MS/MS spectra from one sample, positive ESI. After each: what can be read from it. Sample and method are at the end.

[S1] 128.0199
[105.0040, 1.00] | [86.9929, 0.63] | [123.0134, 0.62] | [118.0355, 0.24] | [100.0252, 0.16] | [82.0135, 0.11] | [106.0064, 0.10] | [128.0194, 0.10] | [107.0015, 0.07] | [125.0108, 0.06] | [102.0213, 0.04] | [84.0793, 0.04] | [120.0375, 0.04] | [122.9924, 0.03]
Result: Reads as magnesium adduct ion (MgC3H6NO3+). Retention time: 14 s.

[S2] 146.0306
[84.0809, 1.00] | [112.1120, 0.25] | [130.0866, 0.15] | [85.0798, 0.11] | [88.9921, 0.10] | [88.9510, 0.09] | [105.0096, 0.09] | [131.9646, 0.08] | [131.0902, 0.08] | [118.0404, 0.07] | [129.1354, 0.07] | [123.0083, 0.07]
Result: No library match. No confident formula. Retention time: 14 s.

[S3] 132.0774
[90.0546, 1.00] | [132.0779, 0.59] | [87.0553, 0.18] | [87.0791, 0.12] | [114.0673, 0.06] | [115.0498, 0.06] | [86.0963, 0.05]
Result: Likely Creatine, CN(CC(=O)O)C(=N)N (C4H9N3O2, [M+H]+). Retention time: 20 s.
Annotated peaks: 87.0553 C3H7N2O+ | 90.0546 C3H8NO2+ | 114.0673 C4H8N3O+ | 115.0498 C4H7N2O2+ | 132.0779 C4H10N3O2+ precursor
Candidates for C4H9N3O2 [M+H]+, with the chance of each: Creatine, CN(CC(=O)O)C(=N)N 0.86 | something else 0.14

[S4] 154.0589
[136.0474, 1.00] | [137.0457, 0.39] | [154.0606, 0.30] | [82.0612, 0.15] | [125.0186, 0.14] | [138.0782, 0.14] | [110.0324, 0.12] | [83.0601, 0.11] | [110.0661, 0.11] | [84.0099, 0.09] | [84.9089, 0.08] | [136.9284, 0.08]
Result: C4H9N3NaO2+; most likely C4H9N3O2 as [M+Na]+. No structure assigned. A better scan would help confirm this. Retention time: 21 s.
Annotated peaks: 82.0612 C3H9NNa+ | 83.0601 C4H7N2+ | 84.0099 C3H2NO2+ | 136.0474 C4H7N3NaO+ | 154.0606 C4H9N3NaO2+ precursor
Candidates for C4H9N3O2 [M+Na]+, with the chance of each: Creatine, CN(CC(=O)O)C(=N)N 0.18 | 2-carbamimidamidopropanoic acid, CC(NC(=N)N)C(=O)O 0.04 | something else 0.78

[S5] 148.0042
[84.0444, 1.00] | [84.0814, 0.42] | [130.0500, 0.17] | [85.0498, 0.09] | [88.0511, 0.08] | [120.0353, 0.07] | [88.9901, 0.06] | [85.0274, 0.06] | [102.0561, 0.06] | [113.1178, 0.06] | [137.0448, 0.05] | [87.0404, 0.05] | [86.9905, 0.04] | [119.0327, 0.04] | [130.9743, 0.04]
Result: Tentative composition C2H7NNaO3S+. This ion alone may not settle the call. Much of the strong signal is not assigned to this ion. Retention time: 21 s.

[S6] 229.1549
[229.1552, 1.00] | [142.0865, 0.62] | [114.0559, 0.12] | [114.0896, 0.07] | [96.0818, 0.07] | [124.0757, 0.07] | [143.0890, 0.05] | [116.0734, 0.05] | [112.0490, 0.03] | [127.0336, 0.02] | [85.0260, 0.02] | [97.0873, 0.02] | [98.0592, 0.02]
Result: [M]+ of C11H21N2O3; best candidate, uncertain: Tmap, CC(C(=O)N1CCCC1C(=O)[O-])[N+](C)(C)C. Retention time: 22 s.
Annotated peaks: 96.0818 C6H10N+ | 114.0559 C5H8NO2+ | 124.0757 C7H10NO+ | 142.0865 C7H12NO2+ | 229.1552 C11H21N2O3+ precursor
Candidates, with the chance of each: Tmap, CC(C(=O)N1CCCC1C(=O)[O-])[N+](C)(C)C as [M]+ 0.67 | C[N+](C)(C)CCC(=O)N1CCCC1C(=O)O as [M]+ (in silico) 0.03 | something else 0.30

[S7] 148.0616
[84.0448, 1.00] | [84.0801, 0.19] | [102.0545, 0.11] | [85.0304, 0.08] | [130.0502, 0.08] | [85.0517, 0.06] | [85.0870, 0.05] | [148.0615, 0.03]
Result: [M+H]+ of C5H9NO4; best candidate, uncertain: glutamic acid, NC(CCC(=O)O)C(=O)O. A better scan would help confirm this. Retention time: 25 s.
Annotated peaks: 84.0448 C4H6NO+ | 85.0304 C4H5O2+ | 102.0545 C4H8NO2+ | 130.0502 C5H8NO3+ | 148.0615 C5H10NO4+ precursor
Candidates for C5H9NO4 [M+H]+, with the chance of each: glutamic acid, NC(CCC(=O)O)C(=O)O 0.57 | 4-amino-4-(dioxiran-3-yl)butanoic acid, NC(CCC(=O)O)C1OO1 0.03 | something else 0.40

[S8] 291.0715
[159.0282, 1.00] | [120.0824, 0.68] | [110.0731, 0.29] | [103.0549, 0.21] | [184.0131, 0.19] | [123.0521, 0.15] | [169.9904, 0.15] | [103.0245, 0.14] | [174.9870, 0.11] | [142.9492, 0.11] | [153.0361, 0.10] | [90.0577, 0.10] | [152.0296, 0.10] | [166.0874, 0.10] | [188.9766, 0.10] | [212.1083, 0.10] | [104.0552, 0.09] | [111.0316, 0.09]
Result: [M+Na]+ of C10H12N4O5; best candidate, uncertain: Inosine, O=c1nc[nH]c2c1ncn2C1OC(CO)C(O)C1O. A better scan would help confirm this. Retention time: 29 s.
Annotated peaks: 103.0549 C8H7+ | 120.0824 C8H10N+ | 159.0282 C5H4N4NaO+ | 166.0874 C9H12NO2+ | 174.9870 C4N4NaO3+
Candidates for C10H12N4O5 [M+Na]+, with the chance of each: Inosine, O=c1nc[nH]c2c1ncn2C1OC(CO)C(O)C1O 0.65 | Allopurinol riboside, OCC1OC(n2ncc3c(O)ncnc32)C(O)C1O 0.03 | something else 0.32

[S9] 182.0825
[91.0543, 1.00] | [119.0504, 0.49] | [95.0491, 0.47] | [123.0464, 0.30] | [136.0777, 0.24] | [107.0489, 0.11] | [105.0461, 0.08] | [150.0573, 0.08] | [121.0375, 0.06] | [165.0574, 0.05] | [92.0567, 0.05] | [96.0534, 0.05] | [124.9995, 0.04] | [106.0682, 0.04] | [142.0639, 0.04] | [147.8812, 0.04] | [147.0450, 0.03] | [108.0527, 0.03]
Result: [M+H]+ of C9H11NO3; best candidate, uncertain: Tyrosine, NC(Cc1ccc(O)cc1)C(=O)O. Retention time: 31 s.
Annotated peaks: 91.0543 C7H7+ | 95.0491 C6H7O+ | 107.0489 C7H7O+ | 119.0504 C8H7O+ | 136.0777 C8H10NO+
Candidates for C9H11NO3 [M+H]+, with the chance of each: Tyrosine, NC(Cc1ccc(O)cc1)C(=O)O 0.60 | something else 0.40

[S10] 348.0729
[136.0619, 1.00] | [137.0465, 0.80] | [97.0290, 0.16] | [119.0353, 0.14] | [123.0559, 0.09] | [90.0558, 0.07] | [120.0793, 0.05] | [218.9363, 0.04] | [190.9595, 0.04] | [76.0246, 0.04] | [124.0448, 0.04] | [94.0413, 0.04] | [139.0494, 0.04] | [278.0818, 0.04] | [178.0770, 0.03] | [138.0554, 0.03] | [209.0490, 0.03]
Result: [M+H]+ of C10H14N5O7P; best candidate, uncertain: adenosine 5'-monophosphate, Nc1ncnc2c1ncn2C1OC(COP(=O)(O)O)C(O)C1O. Retention time: 32 s.
Annotated peaks: 90.0558 C3H8NO2+ | 97.0290 C5H5O2+ | 120.0793 C8H10N+
Candidates for C10H14N5O7P [M+H]+, with the chance of each: adenosine 5'-monophosphate, Nc1ncnc2c1ncn2C1OC(COP(=O)(O)O)C(O)C1O 0.51 | 3'-AMP, Nc1ncnc2c1ncn2C1OC(CO)C(OP(=O)(O)O)C1O 0.06 | 2'-Adenylic acid, Nc1ncnc2c1ncn2C1OC(CO)C(O)C1OP(=O)(O)O 0.05 | something else 0.38

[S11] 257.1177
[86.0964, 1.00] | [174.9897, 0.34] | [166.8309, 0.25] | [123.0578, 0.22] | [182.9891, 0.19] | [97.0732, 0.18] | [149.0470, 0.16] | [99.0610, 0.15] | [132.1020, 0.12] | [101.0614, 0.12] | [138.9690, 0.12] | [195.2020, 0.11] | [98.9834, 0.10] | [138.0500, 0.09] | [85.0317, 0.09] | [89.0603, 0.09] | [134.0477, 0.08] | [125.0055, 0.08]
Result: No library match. No confident formula. Small ions: 101.0614 C5H9O2+, 89.0603 C4H9O2+, 86.0964 C5H12N+. Retention time: 38 s.

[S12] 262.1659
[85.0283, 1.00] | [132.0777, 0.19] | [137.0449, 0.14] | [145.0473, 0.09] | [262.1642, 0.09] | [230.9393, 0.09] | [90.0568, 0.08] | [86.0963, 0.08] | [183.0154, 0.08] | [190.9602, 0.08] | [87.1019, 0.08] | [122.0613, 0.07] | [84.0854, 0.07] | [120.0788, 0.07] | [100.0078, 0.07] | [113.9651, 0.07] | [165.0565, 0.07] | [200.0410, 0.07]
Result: Tentative composition C12H24NO5+. A better scan would help confirm this. Retention time: 39 s.
Annotated peaks: 85.0283 C4H5O2+ | 86.0963 C5H12N+ | 90.0568 C3H8NO2+ | 122.0613 C7H8NO+ | 137.0449 C4H9O5+ | 262.1642 C12H24NO5+ precursor

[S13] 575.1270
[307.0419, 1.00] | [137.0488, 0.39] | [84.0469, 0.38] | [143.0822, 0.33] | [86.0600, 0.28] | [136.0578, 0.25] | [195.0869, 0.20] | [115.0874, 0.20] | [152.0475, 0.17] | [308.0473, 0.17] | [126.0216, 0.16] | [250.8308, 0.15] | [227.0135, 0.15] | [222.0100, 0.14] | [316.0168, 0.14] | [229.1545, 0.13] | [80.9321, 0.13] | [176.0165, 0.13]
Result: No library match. No confident formula. Small ions: 115.0874 C5H11N2O+, 86.0600 C4H8NO+. Retention time: 44 s.

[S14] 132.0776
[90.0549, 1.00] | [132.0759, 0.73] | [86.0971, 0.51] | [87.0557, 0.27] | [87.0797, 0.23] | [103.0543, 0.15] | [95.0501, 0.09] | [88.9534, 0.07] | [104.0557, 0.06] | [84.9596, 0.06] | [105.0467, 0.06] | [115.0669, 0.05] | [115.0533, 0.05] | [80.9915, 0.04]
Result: Likely Creatine, CN(CC(=O)O)C(=N)N (C4H9N3O2, [M+H]+). Retention time: 51 s.
Annotated peaks: 87.0557 C3H7N2O+ | 90.0549 C3H8NO2+ | 132.0759 C4H10N3O2+ precursor
Candidates for C4H9N3O2 [M+H]+, with the chance of each: Creatine, CN(CC(=O)O)C(=N)N 0.84 | 2-carbamimidamidopropanoic acid, CC(NC(=N)N)C(=O)O 0.03 | something else 0.13

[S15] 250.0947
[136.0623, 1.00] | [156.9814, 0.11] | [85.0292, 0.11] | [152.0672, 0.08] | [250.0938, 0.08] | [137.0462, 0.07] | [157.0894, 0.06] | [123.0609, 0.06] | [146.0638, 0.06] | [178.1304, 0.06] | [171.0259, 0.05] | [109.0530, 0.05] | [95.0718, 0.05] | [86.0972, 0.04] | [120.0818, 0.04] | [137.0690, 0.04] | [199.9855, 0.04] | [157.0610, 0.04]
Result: C10H12N5O3+; most likely C10H11N5O3 as [M+H]+. No structure assigned. Retention time: 52 s.
Annotated peaks: 85.0292 C4H5O2+ | 120.0818 C8H10N+ | 136.0623 C5H6N5+ | 137.0462 C5H5N4O+ | 157.0610 C6H9N2O3+ | 250.0938 C10H12N5O3+ precursor

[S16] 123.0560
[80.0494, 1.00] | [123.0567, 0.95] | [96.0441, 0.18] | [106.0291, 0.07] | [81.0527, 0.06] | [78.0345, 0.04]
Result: Likely Nicotinamide, NC(=O)c1cccnc1 (C6H6N2O, [M+H]+). Retention time: 55 s.
Annotated peaks: 80.0494 C5H6N+ | 96.0441 C5H6NO+ | 106.0291 C6H4NO+ | 123.0567 C6H7N2O+ precursor
Candidates for C6H6N2O [M+H]+, with the chance of each: Nicotinamide, NC(=O)c1cccnc1 0.90 | something else 0.10

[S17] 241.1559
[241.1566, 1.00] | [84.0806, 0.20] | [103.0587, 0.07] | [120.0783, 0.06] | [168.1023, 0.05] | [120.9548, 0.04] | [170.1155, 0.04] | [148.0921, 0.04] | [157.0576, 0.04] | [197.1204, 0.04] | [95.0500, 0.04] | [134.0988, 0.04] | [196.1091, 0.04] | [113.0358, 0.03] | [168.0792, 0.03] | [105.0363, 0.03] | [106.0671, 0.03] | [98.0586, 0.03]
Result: C12H21N2O3+; most likely C12H20N2O3 as [M+H]+. No structure assigned. A better scan would help confirm this. Retention time: 57 s.
Annotated peaks: 84.0806 C5H10N+ | 95.0500 C6H7O+ | 98.0586 C5H8NO+ | 106.0671 C7H8N+ | 113.0358 C4H5N2O2+ | 168.1023 C9H14NO2+ | 241.1566 C12H21N2O3+ precursor

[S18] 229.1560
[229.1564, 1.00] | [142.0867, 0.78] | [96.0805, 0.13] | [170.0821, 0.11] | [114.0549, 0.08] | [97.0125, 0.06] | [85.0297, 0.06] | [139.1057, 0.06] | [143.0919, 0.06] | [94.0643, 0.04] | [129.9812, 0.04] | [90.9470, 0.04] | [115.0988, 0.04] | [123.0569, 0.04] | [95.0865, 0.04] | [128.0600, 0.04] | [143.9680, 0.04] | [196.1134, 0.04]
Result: [M]+ of C11H21N2O3; best candidate, uncertain: Tmap, CC(C(=O)N1CCCC1C(=O)[O-])[N+](C)(C)C. Retention time: 58 s.
Annotated peaks: 85.0297 C4H5O2+ | 94.0643 C6H8N+ | 95.0865 C7H11+ | 96.0805 C6H10N+ | 114.0549 C5H8NO2+ | 123.0569 C6H7N2O+ | 142.0867 C7H12NO2+ | 170.0821 C8H12NO3+ | 229.1564 C11H21N2O3+ precursor
Candidates, with the chance of each: Tmap, CC(C(=O)N1CCCC1C(=O)[O-])[N+](C)(C)C as [M]+ 0.64 | C[N+](C)(C)CCC(=O)N1CCCC1C(=O)O as [M]+ (in silico) 0.03 | something else 0.33

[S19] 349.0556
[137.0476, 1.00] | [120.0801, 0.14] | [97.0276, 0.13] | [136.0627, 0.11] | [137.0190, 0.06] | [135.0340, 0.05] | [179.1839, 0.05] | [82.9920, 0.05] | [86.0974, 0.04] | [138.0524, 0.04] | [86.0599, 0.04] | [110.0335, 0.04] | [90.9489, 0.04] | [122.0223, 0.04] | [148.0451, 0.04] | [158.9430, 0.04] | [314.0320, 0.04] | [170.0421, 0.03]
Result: [M+H]+ of C10H13N4O8P; best candidate, uncertain: Inosine-5'-monophosphate, O=c1nc[nH]c2c1ncn2C1OC(COP(=O)(O)O)C(O)C1O. Retention time: 62 s.
Annotated peaks: 97.0276 C5H5O2+ | 120.0801 C8H10N+ | 137.0190 C2H5N2O5+
Candidates for C10H13N4O8P [M+H]+, with the chance of each: Inosine-5'-monophosphate, O=c1nc[nH]c2c1ncn2C1OC(COP(=O)(O)O)C(O)C1O 0.64 | something else 0.36

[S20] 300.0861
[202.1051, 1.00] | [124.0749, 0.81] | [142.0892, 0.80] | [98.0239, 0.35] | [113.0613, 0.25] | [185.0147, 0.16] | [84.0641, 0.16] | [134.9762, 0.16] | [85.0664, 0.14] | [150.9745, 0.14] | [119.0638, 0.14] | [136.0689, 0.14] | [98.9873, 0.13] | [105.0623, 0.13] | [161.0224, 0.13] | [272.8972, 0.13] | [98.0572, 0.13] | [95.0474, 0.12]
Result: C9H19NO8P+; most likely C9H18NO8P as [M+H]+. No structure assigned. Class: Carboxylic acids and derivatives. Retention time: 63 s.
Annotated peaks: 85.0664 C5H9O+ | 98.0239 C4H4NO2+ | 113.0613 C6H9O2+ | 124.0749 C7H10NO+
Candidates for C9H18NO8P [M+H]+, with the chance of each: Phosphopantothenic acid, CC(C)(COP(=O)(O)O)C(O)C(=O)NCCC(=O)O 0.46 | something else 0.54

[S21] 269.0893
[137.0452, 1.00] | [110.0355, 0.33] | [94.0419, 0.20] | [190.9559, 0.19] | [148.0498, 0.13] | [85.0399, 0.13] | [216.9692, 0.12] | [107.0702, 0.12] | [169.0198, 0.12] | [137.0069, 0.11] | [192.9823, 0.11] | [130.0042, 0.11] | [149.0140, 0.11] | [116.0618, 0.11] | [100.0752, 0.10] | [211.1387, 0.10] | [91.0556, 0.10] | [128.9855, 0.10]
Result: C10H13N4O5+; most likely C10H12N4O5 as [M+H]+. No structure assigned. Retention time: 71 s.
Annotated peaks: 85.0399 C3H5N2O+ | 91.0556 C7H7+ | 100.0752 C5H10NO+ | 110.0355 C4H4N3O+ | 148.0498 C7H6N3O+
Candidates for C10H12N4O5 [M+H]+, with the chance of each: Inosine, O=c1nc[nH]c2c1ncn2C1OC(CO)C(O)C1O 0.26 | Allopurinol riboside, OCC1OC(n2ncc3c(O)ncnc32)C(O)C1O 0.06 | something else 0.68

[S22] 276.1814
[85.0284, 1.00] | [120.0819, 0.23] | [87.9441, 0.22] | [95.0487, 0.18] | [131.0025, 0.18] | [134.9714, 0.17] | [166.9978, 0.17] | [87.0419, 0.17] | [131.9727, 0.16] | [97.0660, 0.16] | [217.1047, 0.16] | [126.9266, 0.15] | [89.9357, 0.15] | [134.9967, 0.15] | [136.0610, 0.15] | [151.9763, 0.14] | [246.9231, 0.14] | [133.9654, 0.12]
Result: Tentative composition C13H26NO5+. Much of the strong signal is not assigned to this ion. Retention time: 77 s.

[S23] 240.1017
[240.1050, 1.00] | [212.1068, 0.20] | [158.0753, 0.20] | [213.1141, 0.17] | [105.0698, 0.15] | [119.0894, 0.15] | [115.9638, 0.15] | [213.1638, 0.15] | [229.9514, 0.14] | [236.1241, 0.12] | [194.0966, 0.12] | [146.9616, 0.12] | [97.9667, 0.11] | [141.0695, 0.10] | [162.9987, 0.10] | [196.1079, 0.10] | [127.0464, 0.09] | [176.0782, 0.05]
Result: Tentative composition C15H14NO2+. A better scan would help confirm this. Retention time: 83 s.

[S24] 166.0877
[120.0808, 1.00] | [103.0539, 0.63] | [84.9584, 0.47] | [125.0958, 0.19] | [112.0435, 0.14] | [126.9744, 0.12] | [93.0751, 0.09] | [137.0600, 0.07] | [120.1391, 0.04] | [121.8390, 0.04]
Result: Likely Phenylalanine, NC(Cc1ccccc1)C(=O)O (C9H11NO2, [M+H]+). A better scan would help confirm this. Retention time: 91 s.
Annotated peaks: 103.0539 C8H7+ | 120.0808 C8H10N+ phenylalanine immonium | 137.0600 C8H9O2+
Candidates for C9H11NO2 [M+H]+, with the chance of each: Phenylalanine, NC(Cc1ccccc1)C(=O)O 0.74 | something else 0.26

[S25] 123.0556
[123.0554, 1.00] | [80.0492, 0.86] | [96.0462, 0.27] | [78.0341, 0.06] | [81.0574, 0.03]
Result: Likely Nicotinamide, NC(=O)c1cccnc1 (C6H6N2O, [M+H]+). Retention time: 95 s.
Annotated peaks: 78.0341 C5H4N+ | 80.0492 C5H6N+ | 96.0462 C5H6NO+ | 123.0554 C6H7N2O+ precursor
Candidates for C6H6N2O [M+H]+, with the chance of each: Nicotinamide, NC(=O)c1cccnc1 0.90 | something else 0.10

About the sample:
Organism or sample type: Mus musculus
MS platform: maXis
Health: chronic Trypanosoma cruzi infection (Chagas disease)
Material: heart tissue
Study: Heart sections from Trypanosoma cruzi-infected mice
